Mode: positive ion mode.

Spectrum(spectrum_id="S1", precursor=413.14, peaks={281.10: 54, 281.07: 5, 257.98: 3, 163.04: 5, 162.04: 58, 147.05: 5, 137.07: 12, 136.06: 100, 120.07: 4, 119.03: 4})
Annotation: Reads as metal adduct ion. tR 113 s.

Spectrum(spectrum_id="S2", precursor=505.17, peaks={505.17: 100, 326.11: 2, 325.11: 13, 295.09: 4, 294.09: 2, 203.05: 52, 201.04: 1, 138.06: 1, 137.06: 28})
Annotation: Tentatively Hovetrichoside A, COc1cc(C(CO)C(OC2OC(CO)C(O)C(O)C2O)c2ccc(O)c(OC)c2)ccc1O or a related isomer (C23H30O11, [M+Na]+). Class: Stilbenes. tR 115 s.
Chance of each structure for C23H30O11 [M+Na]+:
- 59% Hovetrichoside A, COc1cc(C(CO)C(OC2OC(CO)C(O)C(O)C2O)c2ccc(O)c(OC)c2)ccc1O
- 41% other

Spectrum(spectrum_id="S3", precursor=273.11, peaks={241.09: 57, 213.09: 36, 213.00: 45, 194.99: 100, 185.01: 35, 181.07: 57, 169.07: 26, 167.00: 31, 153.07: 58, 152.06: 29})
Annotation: Best ion formula, uncertain: C16H17O4+. tR 117 s.

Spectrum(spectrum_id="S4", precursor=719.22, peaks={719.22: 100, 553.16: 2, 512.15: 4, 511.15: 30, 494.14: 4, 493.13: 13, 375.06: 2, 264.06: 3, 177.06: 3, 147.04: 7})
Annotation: Best ion formula, uncertain: C32H40NaO17+. tR 147 s.

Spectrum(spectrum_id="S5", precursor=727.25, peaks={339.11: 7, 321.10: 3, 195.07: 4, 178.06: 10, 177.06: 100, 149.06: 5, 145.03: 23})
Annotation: Best ion formula, uncertain: C33H43O18+. tR 148 s.

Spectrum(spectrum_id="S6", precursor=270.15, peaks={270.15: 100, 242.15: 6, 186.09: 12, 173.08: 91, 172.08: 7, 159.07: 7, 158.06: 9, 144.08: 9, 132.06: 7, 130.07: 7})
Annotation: C17H20NO2+; most likely C17H19NO2 as [M+H]+. No structure assigned. tR 155 s.

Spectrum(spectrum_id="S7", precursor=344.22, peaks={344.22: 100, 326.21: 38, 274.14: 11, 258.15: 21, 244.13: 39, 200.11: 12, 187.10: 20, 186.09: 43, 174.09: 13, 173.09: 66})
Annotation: C21H30NO3+; most likely C21H29NO3 as [M+H]+. No structure assigned. Class: Quinolines and derivatives. tR 173 s.

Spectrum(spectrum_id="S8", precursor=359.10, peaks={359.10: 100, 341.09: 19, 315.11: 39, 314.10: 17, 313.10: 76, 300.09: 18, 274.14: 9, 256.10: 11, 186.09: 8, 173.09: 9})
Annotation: Reads as metal adduct ion. tR 179 s.

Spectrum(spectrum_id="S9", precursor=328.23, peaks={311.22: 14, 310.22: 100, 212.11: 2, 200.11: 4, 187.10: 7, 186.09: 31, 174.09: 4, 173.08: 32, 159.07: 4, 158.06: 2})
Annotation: C21H30NO2+; most likely C21H29NO2 as [M+H]+. No structure assigned. Class: Quinolines and derivatives. tR 186 s.

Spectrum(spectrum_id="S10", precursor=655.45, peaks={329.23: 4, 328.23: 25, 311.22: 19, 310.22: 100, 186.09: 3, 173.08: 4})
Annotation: Best ion formula, uncertain: C42H59N2O4+. This ion alone may not settle the call. tR 189 s.

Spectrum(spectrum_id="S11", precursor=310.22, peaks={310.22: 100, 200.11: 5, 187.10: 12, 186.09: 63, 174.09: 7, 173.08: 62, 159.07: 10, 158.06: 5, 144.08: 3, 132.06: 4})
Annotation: C21H28NO+; most likely C21H27NO as [M+H]+. No structure assigned. Class: Quinolines and derivatives. tR 190 s.
Chance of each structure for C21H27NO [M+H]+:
- 17% CCCC=CCC=CCCCc1cc(=O)c2ccccc2n1C (in silico)
- 83% other

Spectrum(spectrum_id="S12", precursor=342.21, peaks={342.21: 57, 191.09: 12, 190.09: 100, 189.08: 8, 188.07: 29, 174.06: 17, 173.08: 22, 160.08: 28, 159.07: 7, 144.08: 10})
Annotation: Best ion formula, uncertain: C21H28NO3+. tR 191 s.

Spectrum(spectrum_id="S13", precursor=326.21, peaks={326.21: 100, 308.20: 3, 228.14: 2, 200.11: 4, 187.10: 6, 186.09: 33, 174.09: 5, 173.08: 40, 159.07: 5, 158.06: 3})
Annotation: Best ion formula, uncertain: C21H28NO2+. Class: Quinolines and derivatives. tR 196 s.
Chance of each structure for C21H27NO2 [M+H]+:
- 8% 1-methyl-2-[(E)-7-oxoundec-5-enyl]quinolin-4-one, CCCCC(=O)C=CCCCCc1cc(=O)c2ccccc2n1C
- 5% 1-methyl-2-[(E)-6-oxoundec-7-enyl]quinolin-4-one, CCCC=CC(=O)CCCCCc1cc(=O)c2ccccc2n1C
- 87% other

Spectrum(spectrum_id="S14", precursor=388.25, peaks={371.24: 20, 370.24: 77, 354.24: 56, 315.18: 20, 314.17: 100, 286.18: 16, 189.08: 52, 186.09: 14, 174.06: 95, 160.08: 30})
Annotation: Best ion formula, uncertain: C23H34NO4+. tR 198 s.

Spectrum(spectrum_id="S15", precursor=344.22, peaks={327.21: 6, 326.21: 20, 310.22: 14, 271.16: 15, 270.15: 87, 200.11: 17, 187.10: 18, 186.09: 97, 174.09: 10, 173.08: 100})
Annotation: Best ion formula, uncertain: C21H30NO3+. tR 202 s.

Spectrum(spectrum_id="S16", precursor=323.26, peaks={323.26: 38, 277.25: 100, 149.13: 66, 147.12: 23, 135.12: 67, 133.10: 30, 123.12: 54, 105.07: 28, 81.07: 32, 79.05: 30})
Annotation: Composition C20H35O3+; not identified further. tR 224 s.

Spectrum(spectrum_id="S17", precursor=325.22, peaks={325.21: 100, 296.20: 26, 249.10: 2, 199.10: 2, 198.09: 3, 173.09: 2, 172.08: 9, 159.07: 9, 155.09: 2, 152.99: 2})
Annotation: Best ion formula, uncertain: C20H30NaO2+. This ion alone may not settle the call. tR 227 s.

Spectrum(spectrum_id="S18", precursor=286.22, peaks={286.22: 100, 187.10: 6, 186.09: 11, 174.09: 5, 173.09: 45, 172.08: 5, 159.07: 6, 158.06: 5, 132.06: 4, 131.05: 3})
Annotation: Likely HMNQ, CCCCCCCCCc1[nH]c2ccccc2c(=O)c1C (C19H27NO, [M+H]+). Class: Quinolines and derivatives. tR 230 s.
Chance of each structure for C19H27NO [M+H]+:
- 74% HMNQ, CCCCCCCCCc1[nH]c2ccccc2c(=O)c1C
- 26% other

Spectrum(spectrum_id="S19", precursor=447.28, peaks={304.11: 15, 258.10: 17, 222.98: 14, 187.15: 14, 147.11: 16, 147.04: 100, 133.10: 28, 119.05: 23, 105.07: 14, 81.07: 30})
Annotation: Best ion formula, uncertain: C24H40NaO6+. This ion alone may not settle the call. tR 235 s.

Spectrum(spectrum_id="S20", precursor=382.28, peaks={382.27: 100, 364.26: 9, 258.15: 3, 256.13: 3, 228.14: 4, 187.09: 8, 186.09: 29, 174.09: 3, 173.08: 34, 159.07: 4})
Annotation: C25H36NO2+; most likely C25H35NO2 as [M+H]+. No structure assigned. tR 239 s.

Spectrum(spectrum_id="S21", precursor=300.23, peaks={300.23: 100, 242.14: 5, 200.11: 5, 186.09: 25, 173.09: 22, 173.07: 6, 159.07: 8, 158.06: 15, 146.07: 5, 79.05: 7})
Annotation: Best ion formula, uncertain: C20H30NO+. tR 239 s.

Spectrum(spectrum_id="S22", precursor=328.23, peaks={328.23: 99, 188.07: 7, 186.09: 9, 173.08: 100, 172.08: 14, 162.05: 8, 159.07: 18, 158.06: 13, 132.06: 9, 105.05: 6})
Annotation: Best ion formula, uncertain: C21H30NO2+. Class: Quinolines and derivatives. tR 242 s.

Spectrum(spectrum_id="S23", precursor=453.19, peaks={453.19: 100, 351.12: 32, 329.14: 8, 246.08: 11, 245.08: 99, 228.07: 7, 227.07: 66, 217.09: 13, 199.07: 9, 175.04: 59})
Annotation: Likely CC(C)CC(=O)OC1c2c(ccc3ccc(=O)oc23)OC(C)(C)C1OC(=O)CC(C)C or a close isomer (C24H30O7, [M+Na]+). Class: Coumarins and derivatives. tR 262 s.
Chance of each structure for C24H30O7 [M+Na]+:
- 22% CC(C)CC(=O)OC1c2c(ccc3ccc(=O)oc23)OC(C)(C)C1OC(=O)CC(C)C
- 13% CCC(C)C(=O)OC1c2c(ccc3ccc(=O)oc23)OC(C)(C)C1OC(=O)CC(C)C
- 9% CCC(C)C(=O)OC1c2c(ccc3ccc(=O)oc23)OC(C)(C)C1OC(=O)C(C)CC
- 9% CC(C)CC(=O)OC1c2c(ccc3ccc(=O)oc23)OC(C)(C)C1OC1CCCCO1
- 3% CCCCC(=O)OC1c2c(ccc3ccc(=O)oc23)OC(C)(C)C1OC(=O)CCCC (in silico)
- 44% other

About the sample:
MS platform: Maxis II HD Bruker q-TOF
Run type: standard
Dataset: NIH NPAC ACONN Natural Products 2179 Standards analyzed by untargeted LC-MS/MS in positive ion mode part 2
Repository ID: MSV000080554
